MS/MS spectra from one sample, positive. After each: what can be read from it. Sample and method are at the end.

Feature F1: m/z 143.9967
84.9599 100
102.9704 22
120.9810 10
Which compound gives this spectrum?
Likely calcium adduct ion: CaC4H5N2Na+. Estimated probability 0.80. Retention time: 0.8 min.

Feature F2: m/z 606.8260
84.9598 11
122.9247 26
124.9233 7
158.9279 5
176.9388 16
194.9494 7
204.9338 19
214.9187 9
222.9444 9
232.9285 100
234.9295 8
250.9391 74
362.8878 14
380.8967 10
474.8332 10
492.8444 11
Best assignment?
Reads as inorganic or metal-containing ion. Estimated probability 0.65. Retention time: 0.9 min.

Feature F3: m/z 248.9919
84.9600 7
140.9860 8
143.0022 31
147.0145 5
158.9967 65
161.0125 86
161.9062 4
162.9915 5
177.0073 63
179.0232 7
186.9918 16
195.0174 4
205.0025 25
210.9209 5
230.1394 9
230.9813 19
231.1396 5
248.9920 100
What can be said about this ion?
Reads as metal adduct ion. Estimated probability 0.57. Retention time: 1.6 min.

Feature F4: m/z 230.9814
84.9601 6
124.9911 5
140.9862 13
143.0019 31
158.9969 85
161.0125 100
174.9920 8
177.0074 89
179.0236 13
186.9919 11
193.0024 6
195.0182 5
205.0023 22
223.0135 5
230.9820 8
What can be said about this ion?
Reads as metal adduct ion. Estimated probability 0.83. Retention time: 1.6 min.

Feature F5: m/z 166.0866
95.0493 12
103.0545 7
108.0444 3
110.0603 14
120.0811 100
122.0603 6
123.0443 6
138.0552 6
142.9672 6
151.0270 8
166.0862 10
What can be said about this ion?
Precursor loses CH2O2 to 120.0811. Main product ions: 120.0811 C8H10N+, 110.0603 C6H8NO+. Likely Phenylalanine, NC(Cc1ccccc1)C(=O)O (C9H11NO2, [M+H]+). Estimated probability 0.73. Retention time: 3.4 min.
Chance of each structure for C9H11NO2 [M+H]+: 0.73 Phenylalanine, NC(Cc1ccccc1)C(=O)O | 0.27 none of these

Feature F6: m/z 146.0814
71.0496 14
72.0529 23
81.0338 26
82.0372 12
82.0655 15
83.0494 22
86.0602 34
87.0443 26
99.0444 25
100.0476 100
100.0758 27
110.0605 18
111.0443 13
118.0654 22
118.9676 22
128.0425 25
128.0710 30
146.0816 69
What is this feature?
Precursor loses H2O to 128.0710, 2 H2O to 110.0605, CH2O2 to 100.0758, C2H4O2 to 86.0602. Fragment formulas: 128.0710 C6H10NO2+, 100.0758 C5H10NO+, 86.0602 C4H8NO+, 81.0338 C5H5O+. Ion C6H12NO3+, likely [M+H]+ of C6H11NO3; structure open. Estimated probability 0.92. Retention time: 6.6 min.
Chance of each structure for C6H11NO3 [M+H]+: 0.31 4-acetamidobutanoate, CC(=O)NCCCC(=O)O | 0.69 none of these

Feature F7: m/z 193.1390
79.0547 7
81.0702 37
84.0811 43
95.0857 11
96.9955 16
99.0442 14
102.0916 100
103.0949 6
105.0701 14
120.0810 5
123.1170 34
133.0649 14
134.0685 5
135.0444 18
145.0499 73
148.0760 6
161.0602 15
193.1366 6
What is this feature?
Small ions: 102.0916 C5H12NO+. Retention time: 7.6 min.

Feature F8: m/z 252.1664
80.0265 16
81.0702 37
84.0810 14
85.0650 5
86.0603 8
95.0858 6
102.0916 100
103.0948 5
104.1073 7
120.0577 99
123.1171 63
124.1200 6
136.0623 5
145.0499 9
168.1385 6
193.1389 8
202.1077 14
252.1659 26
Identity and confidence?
No confident match or formula. Retention time: 7.7 min.

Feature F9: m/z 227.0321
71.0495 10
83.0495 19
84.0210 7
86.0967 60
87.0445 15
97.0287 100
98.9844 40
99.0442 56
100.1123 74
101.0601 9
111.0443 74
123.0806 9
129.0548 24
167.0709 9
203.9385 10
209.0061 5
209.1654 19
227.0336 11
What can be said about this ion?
Precursor loses H3PO4 to 129.0548. Small ions: 129.0548 C6H9O3+, 99.0442 C5H7O2+, 97.0287 C5H5O2+. Retention time: 8.1 min.

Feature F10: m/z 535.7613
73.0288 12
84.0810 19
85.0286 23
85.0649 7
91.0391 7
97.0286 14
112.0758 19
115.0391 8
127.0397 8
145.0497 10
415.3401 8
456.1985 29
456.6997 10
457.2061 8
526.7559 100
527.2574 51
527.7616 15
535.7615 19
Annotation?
Small ions: 112.0758 C6H10NO+, 85.0286 C4H5O2+, 84.0810 C5H10N+. Retention time: 8.2 min.

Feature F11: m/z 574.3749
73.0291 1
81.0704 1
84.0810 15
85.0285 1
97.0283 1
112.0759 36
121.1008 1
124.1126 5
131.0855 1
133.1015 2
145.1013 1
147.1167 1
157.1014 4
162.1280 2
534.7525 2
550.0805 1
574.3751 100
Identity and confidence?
Fragments: 157.1014 C12H13+, 124.1126 C8H14N+, 112.0759 C6H10NO+, 84.0810 C5H10N+. Ion C33H52NO7+, likely [M+H]+ of C33H51NO7; structure open. Estimated probability 0.73. Retention time: 8.2 min.
Chance of each structure for C33H51NO7 [M+H]+: 0.05 Veratrosine, CC1=C2CC3C(CC=C4CC(OC5OC(CO)C(O)C(O)C5O)CCC43C)C2CCC12OC1CC(C)CNC1C2C | 0.05 CC1=C2CC3C(CC=C4CC(OC5C(O)OC(CO)C(O)C5O)CCC43C)C2CCC12OC1CC(C)CNC1C2C | 0.90 none of these

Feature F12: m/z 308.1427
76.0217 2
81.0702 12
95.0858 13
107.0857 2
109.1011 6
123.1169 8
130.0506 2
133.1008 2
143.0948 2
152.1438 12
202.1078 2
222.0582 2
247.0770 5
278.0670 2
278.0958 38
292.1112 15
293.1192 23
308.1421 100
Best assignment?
Ranked ion formulas (unconfirmed): C15H22N3O2S+, score 0.53. The first would be C15H21N3O2S as [M+H]+. If C15H22N3O2S+: peaks explained: 292.1112 C14H18N3O2S+, 278.0958 C13H16N3O2S+. Retention time: 8.4 min.

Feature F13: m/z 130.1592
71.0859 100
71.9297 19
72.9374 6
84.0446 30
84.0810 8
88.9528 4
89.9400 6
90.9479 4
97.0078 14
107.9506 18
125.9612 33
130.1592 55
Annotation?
Precursor loses C3H9N to 71.0859. Ion formula C8H20N+; adduct and structure open. Retention time: 8.4 min.

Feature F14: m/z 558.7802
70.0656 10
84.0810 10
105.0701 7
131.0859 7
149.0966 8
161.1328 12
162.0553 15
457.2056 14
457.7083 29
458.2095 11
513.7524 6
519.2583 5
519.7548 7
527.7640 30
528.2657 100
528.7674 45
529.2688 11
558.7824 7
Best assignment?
Small ions: 161.1328 C12H17+, 84.0810 C5H10N+, 70.0656 C4H8N+. Retention time: 8.6 min.

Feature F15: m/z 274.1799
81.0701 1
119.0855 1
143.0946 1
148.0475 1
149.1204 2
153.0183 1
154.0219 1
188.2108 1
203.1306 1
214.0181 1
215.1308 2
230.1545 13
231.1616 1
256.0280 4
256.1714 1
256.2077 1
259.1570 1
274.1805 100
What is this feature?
Fragment formulas: 230.1545 C15H20NO+, 119.0855 C9H11+, 81.0701 C6H9+. Best ion formula, uncertain: C17H24NO2+. Estimated probability 0.83. Retention time: 8.6 min.

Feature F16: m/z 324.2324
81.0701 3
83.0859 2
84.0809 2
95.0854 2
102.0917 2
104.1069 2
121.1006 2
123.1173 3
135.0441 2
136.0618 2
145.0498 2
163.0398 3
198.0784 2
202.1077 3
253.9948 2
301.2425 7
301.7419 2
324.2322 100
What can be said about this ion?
Small ions: 123.1173 C9H15+, 95.0854 C7H11+, 81.0701 C6H9+. Retention time: 9.2 min.

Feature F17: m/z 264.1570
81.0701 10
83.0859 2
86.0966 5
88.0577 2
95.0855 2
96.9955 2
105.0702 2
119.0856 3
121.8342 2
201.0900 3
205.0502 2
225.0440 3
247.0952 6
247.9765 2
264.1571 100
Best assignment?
Small ions: 95.0855 C7H11+, 86.0966 C5H12N+, 81.0701 C6H9+. Retention time: 9.6 min.

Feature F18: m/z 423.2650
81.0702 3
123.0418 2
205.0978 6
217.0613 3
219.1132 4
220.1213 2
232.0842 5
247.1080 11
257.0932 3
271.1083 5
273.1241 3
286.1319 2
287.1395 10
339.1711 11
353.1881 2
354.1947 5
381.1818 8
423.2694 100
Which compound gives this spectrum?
Ranked ion formulas (unconfirmed): C26H35N2O3+, score 0.78. The first would be C26H34N2O3 as [M+H]+. If C26H35N2O3+: assigned ions: 339.1711 C20H23N2O3+, 247.1080 C13H15N2O3+. Retention time: 9.8 min.

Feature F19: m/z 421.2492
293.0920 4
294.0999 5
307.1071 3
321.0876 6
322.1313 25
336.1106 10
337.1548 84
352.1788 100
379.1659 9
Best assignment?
Ranked ion formulas (unconfirmed): C26H33N2O3+, score 0.74. The first would be C26H32N2O3 as [M+H]+. If C26H33N2O3+: assigned ions: 337.1548 C20H21N2O3+, 293.0920 C17H13N2O3+. Retention time: 10.2 min.

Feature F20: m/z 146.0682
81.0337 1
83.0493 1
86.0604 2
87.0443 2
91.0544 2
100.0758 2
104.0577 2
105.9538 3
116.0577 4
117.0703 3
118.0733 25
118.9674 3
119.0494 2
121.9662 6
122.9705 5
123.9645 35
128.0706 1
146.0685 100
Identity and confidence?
Precursor loses CO to 118.0733, CH2O to 116.0577. Ion formula C10H9O+; adduct and structure open. What was isolated is the M+1 isotope of that ion. Retention time: 10.3 min.

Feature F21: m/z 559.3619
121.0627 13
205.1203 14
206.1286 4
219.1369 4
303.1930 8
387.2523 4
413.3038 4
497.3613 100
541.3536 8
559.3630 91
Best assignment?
Ranked ion formulas (unconfirmed): C32H48N4NaO3+, score 0.09. Retention time: 11.5 min.

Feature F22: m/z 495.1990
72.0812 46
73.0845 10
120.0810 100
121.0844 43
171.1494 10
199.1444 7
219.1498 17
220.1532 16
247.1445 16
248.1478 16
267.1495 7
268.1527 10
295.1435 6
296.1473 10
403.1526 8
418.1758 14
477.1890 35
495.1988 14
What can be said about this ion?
Precursor loses H2O to 477.1890. Small ions: 120.0810 C8H10N+, 72.0812 C4H10N+. Retention time: 11.5 min.

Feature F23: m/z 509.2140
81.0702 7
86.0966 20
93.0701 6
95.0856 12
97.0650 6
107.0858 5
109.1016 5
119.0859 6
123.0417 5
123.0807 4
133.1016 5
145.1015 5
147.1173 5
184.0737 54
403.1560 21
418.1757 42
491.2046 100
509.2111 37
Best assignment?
Precursor loses H2O to 491.2046. Small ions: 95.0856 C7H11+, 86.0966 C5H12N+, 81.0702 C6H9+. Retention time: 12.0 min.

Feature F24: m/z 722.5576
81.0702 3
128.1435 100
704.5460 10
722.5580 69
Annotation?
Precursor loses H2O to 704.5460. A weak lead: MG 18:3, C21H36O4, [2M+NH4]+. Another ion of the same compound would help confirm this. Estimated probability 0.64. Retention time: 12.0 min.

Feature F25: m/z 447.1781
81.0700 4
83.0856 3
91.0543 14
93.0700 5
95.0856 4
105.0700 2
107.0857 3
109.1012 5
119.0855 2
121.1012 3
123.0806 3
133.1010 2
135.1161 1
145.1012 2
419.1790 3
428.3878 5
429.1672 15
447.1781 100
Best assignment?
Precursor loses H2O to 429.1672. Fragments: 429.1672 C25H26NaO5+, 109.1012 C8H13+, 93.0700 C7H9+, 91.0543 C7H7+. Best ion formula, uncertain: C25H28NaO6+. Estimated probability 0.77. Retention time: 12.3 min.

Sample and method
MS platform: Q Exactive
Run type: blank
Method: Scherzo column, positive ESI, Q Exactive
Data set: Tomato Endophyte Positive Mode
